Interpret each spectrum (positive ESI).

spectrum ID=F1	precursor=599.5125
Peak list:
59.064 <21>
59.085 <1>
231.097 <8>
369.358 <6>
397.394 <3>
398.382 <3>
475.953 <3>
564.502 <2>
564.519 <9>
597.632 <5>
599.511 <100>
Ion formula probably C38H67N2O3+. This ion alone may not settle the call. Retention 7.9 min.

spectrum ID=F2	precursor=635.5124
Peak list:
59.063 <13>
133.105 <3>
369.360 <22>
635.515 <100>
Ion formula probably C41H67N2O3+. This ion alone may not settle the call. Retention 8.0 min.

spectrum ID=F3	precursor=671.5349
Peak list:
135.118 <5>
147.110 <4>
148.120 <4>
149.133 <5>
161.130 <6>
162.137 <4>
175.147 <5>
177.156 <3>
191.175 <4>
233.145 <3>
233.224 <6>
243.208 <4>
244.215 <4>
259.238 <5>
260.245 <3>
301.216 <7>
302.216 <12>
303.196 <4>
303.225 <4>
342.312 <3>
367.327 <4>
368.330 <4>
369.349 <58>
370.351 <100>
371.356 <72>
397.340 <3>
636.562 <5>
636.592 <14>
Ion formula C44H72NaO3+; adduct and structure open. This ion alone may not settle the call. Retention 9.0 min.

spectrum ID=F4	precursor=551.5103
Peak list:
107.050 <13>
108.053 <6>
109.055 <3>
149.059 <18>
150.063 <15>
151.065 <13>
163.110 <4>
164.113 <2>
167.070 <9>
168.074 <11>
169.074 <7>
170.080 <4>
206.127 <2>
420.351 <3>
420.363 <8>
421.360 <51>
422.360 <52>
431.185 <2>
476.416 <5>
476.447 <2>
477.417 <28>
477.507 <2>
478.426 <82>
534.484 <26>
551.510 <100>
Losses from the precursor: NH3 to 534.484. Small ions: 107.050 C7H7O+. Retention 8.2 min.

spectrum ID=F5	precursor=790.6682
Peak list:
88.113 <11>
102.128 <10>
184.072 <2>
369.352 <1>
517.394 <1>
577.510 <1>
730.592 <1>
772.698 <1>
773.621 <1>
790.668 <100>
Small ions: 102.128 C6H16N+, 88.113 C5H14N+. Retention 9.1 min.

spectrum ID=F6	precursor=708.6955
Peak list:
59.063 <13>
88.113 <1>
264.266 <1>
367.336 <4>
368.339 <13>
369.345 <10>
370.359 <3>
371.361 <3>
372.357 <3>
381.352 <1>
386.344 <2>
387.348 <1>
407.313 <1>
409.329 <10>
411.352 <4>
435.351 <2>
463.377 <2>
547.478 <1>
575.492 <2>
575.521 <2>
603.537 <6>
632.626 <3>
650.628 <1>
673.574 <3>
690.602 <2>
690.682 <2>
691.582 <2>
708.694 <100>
Small ions: 88.113 C5H14N+. Retention 9.0 min.

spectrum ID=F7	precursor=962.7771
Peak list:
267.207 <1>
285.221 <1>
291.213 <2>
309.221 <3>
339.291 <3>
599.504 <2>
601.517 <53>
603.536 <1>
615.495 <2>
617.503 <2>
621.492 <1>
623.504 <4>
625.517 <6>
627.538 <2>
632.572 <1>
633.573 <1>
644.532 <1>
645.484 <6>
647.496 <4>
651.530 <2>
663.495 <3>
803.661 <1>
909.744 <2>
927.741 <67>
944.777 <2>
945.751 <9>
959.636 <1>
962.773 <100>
Losses from the precursor: NH3 to 945.751, H2O + NH3 to 927.741. Retention 9.2 min.

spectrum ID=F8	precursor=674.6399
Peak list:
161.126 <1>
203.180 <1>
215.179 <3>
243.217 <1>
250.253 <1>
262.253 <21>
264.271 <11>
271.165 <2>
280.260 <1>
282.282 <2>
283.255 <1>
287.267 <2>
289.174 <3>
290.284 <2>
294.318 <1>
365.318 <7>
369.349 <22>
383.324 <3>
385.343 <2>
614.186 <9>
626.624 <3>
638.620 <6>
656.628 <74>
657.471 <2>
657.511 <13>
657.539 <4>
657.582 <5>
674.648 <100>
Candidate ion formulas, none certain: C42H85NNaO3+ 0.10. Retention 8.7 min.

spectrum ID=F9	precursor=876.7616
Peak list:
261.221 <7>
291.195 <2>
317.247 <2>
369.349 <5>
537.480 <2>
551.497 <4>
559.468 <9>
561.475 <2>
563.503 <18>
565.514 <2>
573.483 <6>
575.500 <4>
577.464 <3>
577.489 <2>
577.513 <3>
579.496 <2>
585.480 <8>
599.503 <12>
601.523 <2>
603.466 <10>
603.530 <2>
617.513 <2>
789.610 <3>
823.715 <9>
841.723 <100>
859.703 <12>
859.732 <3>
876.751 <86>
Ion formula probably C54H102NO7+. Retention 9.2 min.

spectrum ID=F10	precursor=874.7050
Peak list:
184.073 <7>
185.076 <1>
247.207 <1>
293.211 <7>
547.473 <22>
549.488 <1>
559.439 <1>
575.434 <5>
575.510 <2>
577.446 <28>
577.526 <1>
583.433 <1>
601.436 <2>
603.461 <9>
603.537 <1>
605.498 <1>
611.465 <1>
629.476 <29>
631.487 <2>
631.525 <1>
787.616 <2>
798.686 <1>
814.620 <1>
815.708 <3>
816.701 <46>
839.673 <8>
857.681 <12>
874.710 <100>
Ion formula probably C53H96NO8+. A better scan would help confirm this. Retention 8.3 min.
Fragment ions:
- 874.710 precursor
- 839.673 C53H91O7+ loss of H2O + NH3
- 815.708 C52H95O6+ loss of CHNO2
- 629.476 C39H65O6+
- 603.461 C37H63O6+
- 577.446 C35H61O6+
- 575.434 C35H59O6+
- 547.473 C35H63O4+
- 293.211 C18H29O3+
- 184.073 C9H12O4+•

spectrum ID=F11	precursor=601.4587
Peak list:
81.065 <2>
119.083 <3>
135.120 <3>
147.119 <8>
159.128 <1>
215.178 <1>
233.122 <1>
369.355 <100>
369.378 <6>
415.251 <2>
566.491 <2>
Ion formula probably C41H61O3+. Retention 8.5 min.
Possible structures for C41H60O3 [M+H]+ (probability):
- C#Cc1ccc(OCCCCCC(=O)OC2CCC3(C)C(=CCC4C3CCC3(C)C(C(C)CCCC(C)C)CCC43)C2)cc1 0.22
- something else 0.78
Fragment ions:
- 369.355 C27H45+

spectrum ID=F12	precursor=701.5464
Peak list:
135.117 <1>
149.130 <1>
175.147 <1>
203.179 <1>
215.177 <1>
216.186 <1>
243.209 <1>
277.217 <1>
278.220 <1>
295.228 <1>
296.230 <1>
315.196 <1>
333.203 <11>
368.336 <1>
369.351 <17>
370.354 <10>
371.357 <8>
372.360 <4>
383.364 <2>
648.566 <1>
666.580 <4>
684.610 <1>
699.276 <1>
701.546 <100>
Ion formula probably C47H73O4+. A better scan would help confirm this. Retention 8.7 min.

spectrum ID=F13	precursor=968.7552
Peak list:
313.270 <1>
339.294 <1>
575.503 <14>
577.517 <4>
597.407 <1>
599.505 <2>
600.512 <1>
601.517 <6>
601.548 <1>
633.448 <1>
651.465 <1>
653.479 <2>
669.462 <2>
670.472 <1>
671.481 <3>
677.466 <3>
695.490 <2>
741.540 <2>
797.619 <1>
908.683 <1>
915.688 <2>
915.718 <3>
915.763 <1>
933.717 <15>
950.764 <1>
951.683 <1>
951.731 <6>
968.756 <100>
Losses from the precursor: NH3 to 951.731, H2O + NH3 to 933.717. Retention 8.1 min.

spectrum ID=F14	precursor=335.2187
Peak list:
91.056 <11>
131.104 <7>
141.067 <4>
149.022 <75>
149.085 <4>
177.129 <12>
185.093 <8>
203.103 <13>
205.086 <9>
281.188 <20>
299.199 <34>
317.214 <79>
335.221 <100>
Ion formula C20H31O4+; adduct and structure open. A better scan would help confirm this. Retention 8.8 min.

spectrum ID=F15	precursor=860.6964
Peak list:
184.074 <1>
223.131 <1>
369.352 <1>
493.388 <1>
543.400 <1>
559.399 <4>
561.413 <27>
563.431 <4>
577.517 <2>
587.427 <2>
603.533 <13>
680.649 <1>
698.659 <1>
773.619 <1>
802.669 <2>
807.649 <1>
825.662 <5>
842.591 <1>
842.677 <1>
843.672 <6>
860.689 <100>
Losses from the precursor: NH3 to 843.672, H2O + NH3 to 825.662. Retention 8.4 min.

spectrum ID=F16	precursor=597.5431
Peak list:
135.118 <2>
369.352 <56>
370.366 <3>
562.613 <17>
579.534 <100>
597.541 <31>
Ion formula probably C37H73O5+. Retention 8.4 min.
Fragment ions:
- 597.541 precursor
- 579.534 C37H71O4+ loss of H2O

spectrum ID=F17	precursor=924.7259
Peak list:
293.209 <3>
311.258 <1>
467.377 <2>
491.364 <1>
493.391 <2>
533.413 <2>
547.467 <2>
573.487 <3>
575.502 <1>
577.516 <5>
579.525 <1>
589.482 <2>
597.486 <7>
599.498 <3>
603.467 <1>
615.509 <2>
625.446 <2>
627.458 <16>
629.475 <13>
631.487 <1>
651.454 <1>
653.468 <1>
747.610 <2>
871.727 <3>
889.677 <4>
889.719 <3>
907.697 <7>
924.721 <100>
Ion formula probably C55H99NNaO8+. This ion alone may not settle the call. Retention 8.3 min.
Fragment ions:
- 924.721 precursor
- 907.697 C55H96NaO8+ loss of NH3
- 631.487 C37H68NaO6+
- 627.458 C37H64NaO6+
- 625.446 C37H62NaO6+
- 603.467 C37H63O6+
- 599.498 C37H68NaO4+
- 547.467 C33H64NaO4+
- 493.391 C30H53O5+
- 311.258 C19H35O3+
- 293.209 C16H30NaO3+

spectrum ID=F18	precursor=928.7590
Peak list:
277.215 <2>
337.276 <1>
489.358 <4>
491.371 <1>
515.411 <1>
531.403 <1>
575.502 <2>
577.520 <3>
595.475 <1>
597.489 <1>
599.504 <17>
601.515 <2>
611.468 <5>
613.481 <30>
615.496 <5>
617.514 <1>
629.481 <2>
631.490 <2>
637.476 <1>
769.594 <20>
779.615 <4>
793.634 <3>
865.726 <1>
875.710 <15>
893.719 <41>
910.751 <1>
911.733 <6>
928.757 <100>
Ion formula probably C57H102NO8+. Retention 8.3 min.
Fragment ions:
- 928.757 precursor
- 911.733 C57H99O8+ loss of NH3
- 893.719 C57H97O7+ loss of H2O + NH3
- 875.710 C57H95O6+ loss of 2 H2O + NH3
- 769.594 C48H81O7+
- 631.490 C39H67O6+
- 629.481 C39H65O6+
- 615.496 C39H67O5+
- 613.481 C39H65O5+
- 611.468 C39H63O5+
- 599.504 C39H67O4+
- 577.520 C37H69O4+
- 575.502 C37H67O4+
- 489.358 C30H49O5+
- 277.215 C18H29O2+

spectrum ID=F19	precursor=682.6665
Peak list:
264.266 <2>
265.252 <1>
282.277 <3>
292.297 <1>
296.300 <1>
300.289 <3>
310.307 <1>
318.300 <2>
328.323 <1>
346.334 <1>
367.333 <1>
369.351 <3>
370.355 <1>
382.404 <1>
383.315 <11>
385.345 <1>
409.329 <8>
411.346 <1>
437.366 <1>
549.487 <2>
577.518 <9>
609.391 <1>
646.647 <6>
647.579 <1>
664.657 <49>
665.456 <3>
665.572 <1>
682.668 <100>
A weak lead: Cer 43:0;O3, C43H87NO4, [M+H]+. Retention 8.9 min.
Fragment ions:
- 682.668 precursor
- 664.657 C43H86NO3+ loss of H2O
- 646.647 C43H84NO2+ loss of 2 H2O
- 369.351 C27H45+
- 300.289 C18H38NO2+

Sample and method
Species: Rattus norvegicus
Method: reversed phase LC-QTOF
Genotype: low capacity runner
Feeding state: Fed
Material: plasma
Treatment: caloric restriction 40%
Time: 52 weeks of diet
Data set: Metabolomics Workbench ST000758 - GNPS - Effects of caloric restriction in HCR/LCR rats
